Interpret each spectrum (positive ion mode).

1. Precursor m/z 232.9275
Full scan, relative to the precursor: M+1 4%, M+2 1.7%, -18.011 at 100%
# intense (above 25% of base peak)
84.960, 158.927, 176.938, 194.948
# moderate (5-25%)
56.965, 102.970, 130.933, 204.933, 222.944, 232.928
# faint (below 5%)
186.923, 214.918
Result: Reads as inorganic or metal-containing ion. tR 37 s. CE 40.

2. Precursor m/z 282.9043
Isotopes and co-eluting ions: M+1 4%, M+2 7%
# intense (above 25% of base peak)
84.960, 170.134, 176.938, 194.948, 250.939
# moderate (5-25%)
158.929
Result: Reads as inorganic or metal-containing ion. tR 39 s. CE 40.

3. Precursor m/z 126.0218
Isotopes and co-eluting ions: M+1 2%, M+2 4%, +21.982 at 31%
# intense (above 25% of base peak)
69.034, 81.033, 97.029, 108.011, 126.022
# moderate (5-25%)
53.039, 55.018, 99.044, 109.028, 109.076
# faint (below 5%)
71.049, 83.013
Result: Ion formula probably C2H8NO3S+. This spectrum alone may not be enough to confirm it. Some main peaks are unassigned, so the spectrum may be mixed. tR 44 s. CE 40.

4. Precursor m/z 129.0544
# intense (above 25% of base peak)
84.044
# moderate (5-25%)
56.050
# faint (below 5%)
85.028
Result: Ion formula C6H9O3+; adduct and structure open. This scan alone may not settle the call. Some main peaks are unassigned, so the spectrum may be mixed. The spectrum may be mixed. tR 43 s. CE 40.

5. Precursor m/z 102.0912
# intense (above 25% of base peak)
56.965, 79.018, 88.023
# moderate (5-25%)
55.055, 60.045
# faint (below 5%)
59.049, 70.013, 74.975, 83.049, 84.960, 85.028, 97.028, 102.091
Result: Ion formula probably C5H12NO+. Some main peaks are unassigned, so the spectrum may be mixed. The spectrum may be mixed. tR 9 s. CE 40.

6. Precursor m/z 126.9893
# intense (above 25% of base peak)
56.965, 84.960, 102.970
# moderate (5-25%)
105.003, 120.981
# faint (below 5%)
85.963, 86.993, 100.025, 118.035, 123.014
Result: Reads as inorganic or metal-containing ion. tR 38 s. CE 40.

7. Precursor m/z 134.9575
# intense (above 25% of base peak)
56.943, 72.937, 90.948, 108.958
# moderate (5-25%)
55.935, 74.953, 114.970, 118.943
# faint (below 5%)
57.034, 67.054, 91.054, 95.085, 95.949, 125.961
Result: Reads as inorganic or metal-containing ion. The spectrum may be mixed. tR 15 s. CE 40.

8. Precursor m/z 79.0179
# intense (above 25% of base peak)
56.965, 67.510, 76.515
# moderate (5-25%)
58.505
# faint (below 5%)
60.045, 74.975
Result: Ion formula probably C5H3O+. Possibly formed in the source. Some main peaks are unassigned, so the spectrum may be mixed. tR 33 s. CE 40.

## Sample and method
Organism or sample type: Canis lupus familiaris
Acquired on: Thermo Q Exactive Orbitrap
Run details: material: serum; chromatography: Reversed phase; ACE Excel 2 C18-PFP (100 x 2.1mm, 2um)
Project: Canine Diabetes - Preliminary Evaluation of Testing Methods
